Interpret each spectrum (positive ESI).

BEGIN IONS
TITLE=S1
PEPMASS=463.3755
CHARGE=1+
57.0701 57 C4H9+
71.0493 41 C4H7O+
71.0858 36 C5H11+
83.0860 42 C6H11+
97.1009 44 C7H13+
111.1169 25 C8H15+
125.0592 50 C7H9O2+
127.0385 31 C6H7O3+
139.0751 32 C8H11O2+
167.0697 41 C9H11O3+
177.0899 100 C11H13O2+
403.3550 55 C27H47O2+ (C2H4O2 lost)
445.3660 64 C29H49O3+ (H2O lost)
463.3766 32 precursor
END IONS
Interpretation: Likely formula C29H50O4 ([M+H]+, ion C29H51O4+). (p = 0.83).
Possible structures for C29H50O4 [M+H]+ (probability): CC1=C(C)C(=O)C2(CCC(C)(O)CCCC(C)CCCC(C)CCCC(C)C)OC2(C)C1=O 0.12 | Alpha-Tocospiro A, CC(=O)C1(O)C(C)=C(C)C(=O)C12CCC(C)(CCCC(C)CCCC(C)CCCC(C)C)O2 0.08 | CC1=C(CCC(C)(O)CCCC(C)CCCC(C)CCCC(C)C)C(=O)C2(C)OC2(C)C1=O 0.08 | CC(=O)C12OC(C)(CCCC(C)CCCC(C)CCCC(C)C)CCC1(O)C(=O)C(C)=C2C 0.06 | CC1=C(C)C(=O)C2(CCC(C)(CCCC(C)CCCC(C)CCCC(C)C)O2)C(C)(O)C1=O 0.04 | none of these 0.62

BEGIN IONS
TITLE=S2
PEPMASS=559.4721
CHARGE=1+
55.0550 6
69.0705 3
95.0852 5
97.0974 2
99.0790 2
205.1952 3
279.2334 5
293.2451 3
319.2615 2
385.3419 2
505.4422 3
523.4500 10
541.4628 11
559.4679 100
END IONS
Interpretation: Best ion formula, uncertain: C36H63O4+.

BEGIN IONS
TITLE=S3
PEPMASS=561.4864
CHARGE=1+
95.0865 7
100.1115 3
109.1014 3 C8H13+
151.1458 2
279.2313 5 C18H31O2+
293.2455 2
307.2648 4
335.2948 2 C22H39O2+
419.3871 3 C28H51O2+ (C8H14O2 lost)
431.3872 3 C29H51O2+ (C7H14O2 lost)
435.3443 3 C27H47O4+ (C9H18 lost)
525.4637 11 C36H61O2+ (2 H2O lost)
543.4776 8 C36H63O3+ (H2O lost)
561.4863 100 precursor
END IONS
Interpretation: Best ion formula, uncertain: C36H65O4+. (p = 0.68).

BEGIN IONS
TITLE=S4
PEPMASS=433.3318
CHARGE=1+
43.0548 16 C3H7+
57.0701 88 C4H9+
71.0856 100 C5H11+
85.1012 91 C6H13+
86.1053 5
99.1186 3
135.0818 3
149.0229 56 C8H5O3+
END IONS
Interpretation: Likely formula C27H44O4 ([M+H]+, ion C27H45O4+). Likely class: Benzene and substituted derivatives. (p = 0.90).
Possible structures for C27H44O4 [M+H]+ (probability): CC(C)CCCCCCCOC(=O)c1ccccc1C(=O)OCCCCCCC(C)C 0.14 | 2-O-decyl 1-O-nonyl benzene-1,2-dicarboxylate, CCCCCCCCCCOC(=O)c1ccccc1C(=O)OCCCCCCCCC 0.09 | none of these 0.77

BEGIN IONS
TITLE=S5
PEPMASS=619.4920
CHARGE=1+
337.2349 1 C18H34NaO4+
339.2498 13 C18H36NaO4+
340.2525 1
619.4911 100 precursor
END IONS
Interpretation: Best ion formula, uncertain: C36H68NaO6+. (p = 0.61).

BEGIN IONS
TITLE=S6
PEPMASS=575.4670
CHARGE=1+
97.1014 13 C7H13+
125.0958 21 C8H13O+
171.1000 14
279.2289 16
291.2316 10 C19H31O2+
387.3615 12 C27H47O+ (C9H16O4 lost)
403.3556 11 C27H47O2+ (C9H16O3 lost)
443.3511 13 C29H47O3+ (C7H16O2 lost)
461.3615 49 C29H49O4+ (C7H14O lost)
521.4363 14 C36H57O2+ (3 H2O lost)
539.4456 31 C36H59O3+ (2 H2O lost)
557.4530 80 C36H61O4+ (H2O lost)
558.4579 12
575.4631 100 precursor
END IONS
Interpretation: Best ion formula, uncertain: C36H63O5+. This spectrum alone may not be enough to confirm it. (p = 0.62).

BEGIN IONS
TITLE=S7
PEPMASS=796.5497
86.0965 3
184.0727 93 C5H15NO4P+
613.4792 3
737.4720 5 C41H70O9P+ (C3H9N lost)
778.5378 100 C44H77NO8P+ (H2O lost)
779.5400 16
796.5466 59 precursor
END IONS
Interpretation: Likely formula C44H78NO9P ([M+H]+, ion C44H79NO9P+). (p = 0.75).

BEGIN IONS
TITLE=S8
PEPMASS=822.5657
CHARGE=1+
184.0728 77 C5H15NO4P+
804.5523 100 C46H79NO8P+ (H2O lost)
805.5540 19
822.5598 17 precursor
END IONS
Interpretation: Likely the lipid PC 38:6;O (C46H80NO9P, [M+H]+). (p = 0.81).

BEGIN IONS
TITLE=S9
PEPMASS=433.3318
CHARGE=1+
43.0547 21 C3H7+
57.0703 80 C4H9+
58.0735 3
71.0856 100 C5H11+
72.0884 5
85.1011 70 C6H13+
86.1042 5
99.1169 5 C7H15+
149.0231 46 C8H5O3+
415.3531 3
END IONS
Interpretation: Likely formula C27H44O4 ([M+H]+, ion C27H45O4+). Likely class: Benzene and substituted derivatives. (p = 0.91).
Possible structures for C27H44O4 [M+H]+ (probability): CC(C)CCCCCCCOC(=O)c1ccccc1C(=O)OCCCCCCC(C)C 0.14 | 2-O-decyl 1-O-nonyl benzene-1,2-dicarboxylate, CCCCCCCCCCOC(=O)c1ccccc1C(=O)OCCCCCCCCC 0.09 | none of these 0.77

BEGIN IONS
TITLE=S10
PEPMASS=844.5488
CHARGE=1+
86.0971 1 C5H12N+
146.9800 2 C3HNO6+•
184.0730 5
185.0742 1
442.3025 1
661.4772 9
709.4041 1
785.4712 16 C43H71NaO9P+ (C3H9N lost)
786.4781 2 C43H72NaO9P+•
826.6008 1
844.5452 100 precursor
END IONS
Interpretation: Likely the lipid PC 38:6;O (C46H80NO9P, [M+Na]+). (p = 0.79).

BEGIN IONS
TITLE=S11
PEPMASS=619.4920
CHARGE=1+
46.0655 1
337.2336 1 C18H34NaO4+
339.2494 13 C18H36NaO4+
340.2534 1
619.4897 100 precursor
END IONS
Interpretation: Best ion formula, uncertain: C36H68NaO6+. (p = 0.61).

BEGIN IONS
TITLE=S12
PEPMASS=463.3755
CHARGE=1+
57.0700 21 C4H9+
69.0698 11 C5H9+
71.0859 13 C5H11+
83.0857 13 C6H11+
97.1012 14 C7H13+
139.0748 22 C8H11O2+
177.0904 100 C11H13O2+
179.0685 11
399.3593 11
403.3553 20 C27H47O2+ (C2H4O2 lost)
417.3698 12
427.3558 17 C29H47O2+ (2 H2O lost)
445.3668 60 C29H49O3+ (H2O lost)
463.3771 15 precursor
END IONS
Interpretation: Likely formula C29H50O4 ([M+H]+, ion C29H51O4+). (p = 0.86).
Possible structures for C29H50O4 [M+H]+ (probability): CC1=C(C)C(=O)C2(CCC(C)(O)CCCC(C)CCCC(C)CCCC(C)C)OC2(C)C1=O 0.12 | Alpha-Tocospiro A, CC(=O)C1(O)C(C)=C(C)C(=O)C12CCC(C)(CCCC(C)CCCC(C)CCCC(C)C)O2 0.08 | CC1=C(CCC(C)(O)CCCC(C)CCCC(C)CCCC(C)C)C(=O)C2(C)OC2(C)C1=O 0.08 | CC(=O)C12OC(C)(CCCC(C)CCCC(C)CCCC(C)C)CCC1(O)C(=O)C(C)=C2C 0.06 | CC1=C(C)C(=O)C2(CCC(C)(CCCC(C)CCCC(C)CCCC(C)C)O2)C(C)(O)C1=O 0.04 | none of these 0.62

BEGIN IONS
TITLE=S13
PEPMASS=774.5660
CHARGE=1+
184.0730 67 C5H15NO4P+
756.5540 100 C42H79NO8P+ (H2O lost)
757.5566 14
774.5626 3 precursor
END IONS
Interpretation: Likely formula C42H80NO9P ([M+H]+, ion C42H81NO9P+). Likely class: Glycerophospholipids. (p = 0.79).

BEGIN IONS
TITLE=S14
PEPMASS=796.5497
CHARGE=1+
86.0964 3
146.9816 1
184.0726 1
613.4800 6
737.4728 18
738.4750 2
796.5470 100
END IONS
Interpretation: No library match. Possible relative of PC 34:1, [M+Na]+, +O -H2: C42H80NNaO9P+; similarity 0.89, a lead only. No confident formula. Losses from the precursor: C3H9N to 737.4728. Low-mass fragments fit 86.0964 C5H12N+.

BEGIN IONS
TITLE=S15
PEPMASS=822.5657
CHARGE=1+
184.0726 74 C5H15NO4P+
804.5521 100 C46H79NO8P+ (H2O lost)
805.5569 13
822.5586 37 precursor
END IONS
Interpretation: Likely the lipid PC 38:6;O (C46H80NO9P, [M+H]+). (p = 0.82).

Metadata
Organism: Homo sapiens
Instrument: 6545 Q-TOF LC/MS
Title: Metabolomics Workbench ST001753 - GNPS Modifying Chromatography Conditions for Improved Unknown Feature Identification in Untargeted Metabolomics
